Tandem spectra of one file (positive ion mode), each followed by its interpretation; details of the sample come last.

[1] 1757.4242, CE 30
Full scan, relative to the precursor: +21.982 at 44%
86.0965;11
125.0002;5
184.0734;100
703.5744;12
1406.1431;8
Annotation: Likely multiply charged ion. Another ion of the same compound would help confirm this. (p = 0.90). Retention time: 4.6 min.

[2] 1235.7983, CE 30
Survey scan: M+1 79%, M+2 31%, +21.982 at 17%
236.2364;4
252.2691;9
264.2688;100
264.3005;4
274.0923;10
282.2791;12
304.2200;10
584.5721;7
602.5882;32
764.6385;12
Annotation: Tentatively GM3 d18:1/22:1, CCCCCCCCC=CCCCCCCCCCCCC(=O)NC(COC1OC(CO)C(OC2OC(CO)C(O)C(OC3(C(=O)O)CC(O)C(NC(C)=O)C(C(O)C(O)CO)O3)C2O)C(O)C1O)C(O)C=CCCCCCCCCCCCCC or a related isomer (C63H114N2O21, [M+H]+). (p = 0.52). Retention time: 5.2 min.
Chance of each structure for C63H114N2O21 [M+H]+: GM3 d18:1/22:1, CCCCCCCCC=CCCCCCCCCCCCC(=O)NC(COC1OC(CO)C(OC2OC(CO)C(O)C(OC3(C(=O)O)CC(O)C(NC(C)=O)C(C(O)C(O)CO)O3)C2O)C(O)C1O)C(O)C=CCCCCCCCCCCCCC, p=33%; none of these, p=67%
Fragment ions: 764.6385 C46H86NO7+; 282.2791 C18H36NO+; 274.0923 C11H16NO7+; 264.2688 C18H34N+; 252.2691 C17H34N+

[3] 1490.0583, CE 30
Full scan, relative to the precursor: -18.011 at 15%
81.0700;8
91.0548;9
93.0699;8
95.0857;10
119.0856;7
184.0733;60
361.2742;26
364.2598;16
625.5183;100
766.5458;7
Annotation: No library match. No formula scored well. Fragments with one fitting formula: 119.0856 C9H11+, 95.0857 C7H11+, 93.0699 C7H9+, 91.0548 C7H7+, 81.0700 C6H9+. Retention time: 5.3 min.

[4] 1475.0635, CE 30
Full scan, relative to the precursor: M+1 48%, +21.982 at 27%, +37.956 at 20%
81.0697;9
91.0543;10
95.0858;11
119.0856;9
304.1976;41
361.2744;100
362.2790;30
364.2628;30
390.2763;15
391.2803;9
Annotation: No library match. No formula scored well. Fragments with one fitting formula: 119.0856 C9H11+, 95.0858 C7H11+, 91.0543 C7H7+, 81.0697 C6H9+. Retention time: 5.4 min.

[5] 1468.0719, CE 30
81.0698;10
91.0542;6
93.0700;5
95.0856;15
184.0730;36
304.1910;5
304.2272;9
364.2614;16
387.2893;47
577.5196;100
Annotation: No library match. No formula scored well. Fragments with one fitting formula: 95.0856 C7H11+, 93.0700 C7H9+, 91.0542 C7H7+, 81.0698 C6H9+. Retention time: 5.6 min.

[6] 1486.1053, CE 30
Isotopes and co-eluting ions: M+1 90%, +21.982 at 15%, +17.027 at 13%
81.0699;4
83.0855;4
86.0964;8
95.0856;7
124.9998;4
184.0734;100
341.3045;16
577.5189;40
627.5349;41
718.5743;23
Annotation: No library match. No formula scored well. Fragments with one fitting formula: 95.0856 C7H11+, 86.0964 C5H12N+. Retention time: 5.7 min.

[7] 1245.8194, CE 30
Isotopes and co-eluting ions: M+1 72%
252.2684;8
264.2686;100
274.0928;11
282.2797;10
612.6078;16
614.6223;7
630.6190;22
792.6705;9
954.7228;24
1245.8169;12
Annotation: C65H117N2O20+; most likely C65H118N2O21 as [M+H-H2O]+. No structure assigned. Class: Sphingolipids. Another ion of the same compound would help confirm this. (p = 0.87). Retention time: 5.7 min.
Fragment ions: 1245.8169 C65H117N2O20+ (precursor); 954.7228 C54H100NO12+; 792.6705 C48H90NO7+; 282.2797 C18H36NO+; 274.0928 C11H16NO7+; 264.2686 C18H34N+; 252.2684 C17H34N+

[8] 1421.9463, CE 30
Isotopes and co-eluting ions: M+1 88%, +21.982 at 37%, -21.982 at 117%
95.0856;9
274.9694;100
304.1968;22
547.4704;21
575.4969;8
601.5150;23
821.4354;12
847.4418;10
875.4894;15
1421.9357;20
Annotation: A weak lead: CL 68:5, C77H140O17P2, [M+Na]+. Another ion of the same compound would help confirm this. (p = 0.55). Retention time: 9.1 min.
Fragment ions: 1421.9357 C77H140NaO17P2+ (precursor); 274.9694 C3H10NaO9P2+; 95.0856 C7H11+

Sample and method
Species: Homo sapiens
Acquired on: Thermo Q Exactive HF hybrid Orbitrap
Sample: method: reversed phase C18, positive mode; genotype: HADHA mutant; treatment: fatty acid supplementation; time: 12 days; material: iPSC-derived cardiomyocytes; mass range: highmz
Data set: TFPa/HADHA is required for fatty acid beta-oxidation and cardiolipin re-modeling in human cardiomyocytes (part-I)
